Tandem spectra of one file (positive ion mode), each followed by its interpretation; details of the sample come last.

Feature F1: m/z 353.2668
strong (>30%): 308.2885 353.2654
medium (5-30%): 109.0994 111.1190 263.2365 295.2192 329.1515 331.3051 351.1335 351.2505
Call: No annotation. Retention time: 439 s.

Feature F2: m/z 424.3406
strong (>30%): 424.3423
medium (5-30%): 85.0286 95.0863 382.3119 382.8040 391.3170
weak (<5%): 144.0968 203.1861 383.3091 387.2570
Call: The ion is C25H46NO4+. A better scan would help confirm this. Retention time: 442 s.

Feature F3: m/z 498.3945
strong (>30%): 439.3572 [C30H47O2+ (C2H5NO lost)] 457.3663 [C30H49O3+ (C2H3N lost)] 458.3717
medium (5-30%): 133.1025 135.1142 145.1019 173.1316 [C13H17+] 219.1697 313.2754 [C22H35N+•] 421.3450 [C30H45O+ (C2H7NO2 lost)]
Call: Best ion formula, uncertain: C32H52NO3+. A better scan would help confirm this. Estimated probability 0.79. Retention time: 421 s.

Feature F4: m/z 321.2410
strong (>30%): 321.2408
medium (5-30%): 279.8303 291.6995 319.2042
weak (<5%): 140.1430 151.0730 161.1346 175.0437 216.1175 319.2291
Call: The ion is C18H34NaO3+. This ion alone may not settle the call. Retention time: 445 s.

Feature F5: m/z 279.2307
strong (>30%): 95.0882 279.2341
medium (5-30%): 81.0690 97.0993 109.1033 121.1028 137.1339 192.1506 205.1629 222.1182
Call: No annotation. Retention time: 434 s.

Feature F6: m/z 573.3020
strong (>30%): 313.2724 [C19H37O3+]
medium (5-30%): 155.0097 [C3H8O5P+] 314.2751 555.2928 [C25H48O11P+ (H2O lost)]
weak (<5%): 239.2337 315.2742 335.0746 393.2430 537.2850 556.2905
Call: A weak lead: LPI 16:0, C25H49O12P, [M+H]+. A better scan would help confirm this. Estimated probability 0.68. Retention time: 425 s.

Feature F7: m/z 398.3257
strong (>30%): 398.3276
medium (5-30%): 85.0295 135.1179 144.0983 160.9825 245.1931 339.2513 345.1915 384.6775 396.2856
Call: Best ion formula, uncertain: C23H44NO4+. Retention time: 424 s.

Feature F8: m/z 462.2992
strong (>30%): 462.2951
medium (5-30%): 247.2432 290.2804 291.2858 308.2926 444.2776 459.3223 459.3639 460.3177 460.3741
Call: Best ion formula, uncertain: C23H45NO6P+. A better scan would help confirm this. Retention time: 427 s.

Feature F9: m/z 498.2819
strong (>30%): 313.2728 [C19H37O3+]
medium (5-30%): 88.0398 [C3H6NO2+] 106.0501 [C3H8NO3+] 155.0077 184.0750 [C12H10NO+] 314.2778 393.2379 [C19H38O6P+] 480.2713 [C22H43NO8P+ (H2O lost)] 496.3475 498.2802 [precursor]
Call: A weak lead: LPS 16:0, C22H44NO9P, [M+H]+. Estimated probability 0.63. Retention time: 431 s.

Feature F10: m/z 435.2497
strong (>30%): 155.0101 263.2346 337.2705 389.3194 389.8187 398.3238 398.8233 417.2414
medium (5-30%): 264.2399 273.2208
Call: Best ion formula, uncertain: C21H40O7P+. Retention time: 455 s.

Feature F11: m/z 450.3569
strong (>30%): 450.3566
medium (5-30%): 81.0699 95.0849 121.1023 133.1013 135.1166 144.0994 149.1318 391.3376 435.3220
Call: Best ion formula, uncertain: C27H48NO4+. Retention time: 447 s.

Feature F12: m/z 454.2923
strong (>30%): 155.0098 [C3H8O5P+] 159.1150 163.1475 [C12H19+] 189.1637 [C14H21+] 201.1637 [C15H21+] 203.1764 313.2726 [C19H37O3+] 409.3500 437.3373 454.2941 [precursor]
Call: Best ion formula, uncertain: C21H45NO7P+. Estimated probability 0.58. Retention time: 436 s.

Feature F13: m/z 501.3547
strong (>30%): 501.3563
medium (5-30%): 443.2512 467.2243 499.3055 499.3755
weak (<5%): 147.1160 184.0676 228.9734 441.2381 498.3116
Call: The ion is C29H50NaO5+. This ion alone may not settle the call. Retention time: 451 s.

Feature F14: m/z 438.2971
strong (>30%): 438.2979 [precursor]
medium (5-30%): 266.2835 [C18H36N+] 284.2942 [C18H38NO+]
weak (<5%): 155.0088 198.0543 267.2864 364.2574 395.2531 [C19H40O6P+ (C2H5N lost)] 420.2884 436.2395
Call: A weak lead: LPE O-16:1, C21H44NO6P, [M+H]+. A better scan would help confirm this. Estimated probability 0.54. Retention time: 448 s.

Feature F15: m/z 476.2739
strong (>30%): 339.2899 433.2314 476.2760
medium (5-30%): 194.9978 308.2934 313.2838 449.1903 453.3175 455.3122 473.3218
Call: A weak lead: LPE 16:0, C21H44NO7P, [M+Na]+. Retention time: 434 s.

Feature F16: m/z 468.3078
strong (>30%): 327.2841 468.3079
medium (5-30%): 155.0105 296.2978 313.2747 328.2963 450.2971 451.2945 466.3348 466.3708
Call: The ion is C22H47NO7P+. Retention time: 451 s.

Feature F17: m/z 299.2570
strong (>30%): 83.0850 [C6H11+] 97.1010 [C7H13+] 109.1012 [C8H13+] 245.2270 263.2356 [C18H31O+ (2 H2O lost)] 281.2458 [C18H33O2+ (H2O lost)] 282.2496
medium (5-30%): 81.0698 [C6H9+] 111.1171 [C8H15+] 149.1333
Call: The ion is C18H35O3+. Estimated probability 1.00. Retention time: 445 s.

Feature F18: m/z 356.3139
strong (>30%): 338.3046 [C21H40NO2+ (H2O lost)] 356.3162 [precursor]
medium (5-30%): 256.2603 339.3061
weak (<5%): 118.0807 179.0323 209.9544 310.3069 323.1726 354.1685
Call: Best ion formula, uncertain: C21H42NO3+. A better scan would help confirm this. Estimated probability 0.78. Retention time: 421 s.

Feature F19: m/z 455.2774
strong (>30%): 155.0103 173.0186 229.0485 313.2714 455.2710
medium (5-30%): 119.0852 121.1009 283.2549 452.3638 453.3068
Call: Fragments with one fitting formula: 121.1009 C9H13+, 119.0852 C9H11+. Retention time: 444 s.

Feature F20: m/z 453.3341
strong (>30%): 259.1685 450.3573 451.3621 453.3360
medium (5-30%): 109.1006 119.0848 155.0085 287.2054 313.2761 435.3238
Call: Best ion formula, uncertain: C30H45O3+. A better scan would help confirm this. Retention time: 448 s.

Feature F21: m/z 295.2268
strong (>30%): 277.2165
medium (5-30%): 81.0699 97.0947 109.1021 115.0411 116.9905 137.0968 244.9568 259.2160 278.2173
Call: The ion is C18H31O3+. Much of the strong signal is not assigned to this ion. Retention time: 456 s.

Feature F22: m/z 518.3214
strong (>30%): 104.1068 [C5H14NO+] 459.2465 [C21H41NaO7P+ (C3H9N lost)] 518.3210 [precursor]
medium (5-30%): 86.0941 184.0733 313.2712 460.2495 515.3148 515.8149 516.3139
Call: Likely the lipid LPC 16:0 (C24H50NO7P, [M+Na]+). Estimated probability 0.88. Retention time: 435 s.

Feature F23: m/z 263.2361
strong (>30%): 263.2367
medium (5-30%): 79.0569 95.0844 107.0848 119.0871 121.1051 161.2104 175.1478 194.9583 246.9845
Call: Best ion formula, uncertain: C18H31O+. Retention time: 445 s.

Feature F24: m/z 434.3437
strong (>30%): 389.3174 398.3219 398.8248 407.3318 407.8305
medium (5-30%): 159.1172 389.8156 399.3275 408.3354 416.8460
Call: Losses from the precursor: HCN to 407.3318, 2 H2O to 398.3219. Retention time: 439 s.

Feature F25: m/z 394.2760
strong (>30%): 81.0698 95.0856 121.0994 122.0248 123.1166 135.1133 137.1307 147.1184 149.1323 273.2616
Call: Best ion formula, uncertain: C23H40NO2S+. Retention time: 441 s.

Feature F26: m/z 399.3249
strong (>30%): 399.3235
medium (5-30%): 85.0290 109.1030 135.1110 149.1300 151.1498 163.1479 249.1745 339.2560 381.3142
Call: The ion is C27H43O2+. Retention time: 421 s.

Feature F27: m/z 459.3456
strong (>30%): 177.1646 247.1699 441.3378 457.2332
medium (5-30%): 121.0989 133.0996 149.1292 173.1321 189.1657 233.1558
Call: Best ion formula, uncertain: C29H47O4+. Retention time: 457 s.

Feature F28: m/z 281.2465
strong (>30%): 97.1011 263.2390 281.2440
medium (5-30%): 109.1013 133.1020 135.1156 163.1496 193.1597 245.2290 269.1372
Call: Fragments with one fitting formula: 109.1013 C8H13+, 97.1011 C7H13+. Retention time: 446 s.

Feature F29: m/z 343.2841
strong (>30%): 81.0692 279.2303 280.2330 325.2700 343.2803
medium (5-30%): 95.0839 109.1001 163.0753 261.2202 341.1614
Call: The ion is C20H39O4+. Retention time: 454 s.

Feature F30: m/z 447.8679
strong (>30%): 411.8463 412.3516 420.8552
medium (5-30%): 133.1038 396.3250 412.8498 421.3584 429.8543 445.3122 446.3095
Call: Losses from the precursor: 2 H2O to 411.8463. Retention time: 426 s.

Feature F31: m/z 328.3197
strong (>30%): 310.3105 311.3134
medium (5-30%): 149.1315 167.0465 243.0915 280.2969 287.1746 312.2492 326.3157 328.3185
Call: Best ion formula, uncertain: C20H42NO2+. Much of the strong signal is not assigned to this ion. Retention time: 451 s.

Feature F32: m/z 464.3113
strong (>30%): 464.3142 [precursor]
medium (5-30%): 292.2981 [C20H38N+] 310.3066 327.2884 [C20H39O3+] 450.2915
weak (<5%): 98.9847 [H4O4P+] 155.0096 [C3H8O5P+] 173.0237 293.3007 296.2945 [C19H38NO+]
Call: Best ion formula, uncertain: C23H47NO6P+. A better scan would help confirm this. Estimated probability 0.83. Retention time: 458 s.

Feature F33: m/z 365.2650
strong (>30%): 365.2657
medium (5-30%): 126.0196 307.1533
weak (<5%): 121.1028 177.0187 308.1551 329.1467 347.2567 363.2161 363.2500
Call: The ion is C20H38NaO4+. This ion alone may not settle the call. Retention time: 455 s.

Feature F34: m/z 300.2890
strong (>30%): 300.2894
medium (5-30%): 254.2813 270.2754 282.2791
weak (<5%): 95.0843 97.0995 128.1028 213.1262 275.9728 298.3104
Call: The ion is C18H38NO2+. Retention time: 429 s.

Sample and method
Species: Mus musculus
MS platform: Bruker impact HD (Q-TOF)
This injection: material: feces; time: embryonic day 17.5
Dataset: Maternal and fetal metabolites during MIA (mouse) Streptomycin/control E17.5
